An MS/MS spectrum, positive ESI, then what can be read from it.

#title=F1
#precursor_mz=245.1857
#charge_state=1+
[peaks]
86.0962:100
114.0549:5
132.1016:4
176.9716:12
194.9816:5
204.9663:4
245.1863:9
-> Likely formula C12H24N2O3 ([M+H]+, ion C12H25N2O3+). Class: Carboxylic acids and derivatives. This scan alone may not settle the call. (p = 0.93). Eluted at 152 s.
Ranked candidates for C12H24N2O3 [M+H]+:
Leucylleucine, CC(C)CC(N)C(=O)NC(CC(C)C)C(=O)O 0.15
H-Leu-Ile-OH, CCC(C)C(NC(=O)C(N)CC(C)C)C(=O)O 0.07
2-[(3-amino-4-methylpentanoyl)amino]-4-methylpentanoic acid, CC(C)CC(NC(=O)CC(N)C(C)C)C(=O)O 0.03
none of these 0.75
Fragment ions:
m/z 86.0962 C5H12N+
m/z 114.0549 C5H8NO2+
m/z 132.1016 C6H14NO2+
m/z 245.1863 C12H25N2O3+ precursor

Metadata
Acquired on: Q Exactive
Study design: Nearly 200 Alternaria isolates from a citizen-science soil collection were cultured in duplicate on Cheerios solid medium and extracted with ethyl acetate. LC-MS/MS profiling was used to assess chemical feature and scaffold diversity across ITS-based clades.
Sample: method: C18 reverse phase, positive ESI, Q Exactive; time: 3 weeks; run type: medium control; extract: ethyl acetate; material: fungal culture extract
Project: Chemical and Genetic Fungal Diversity
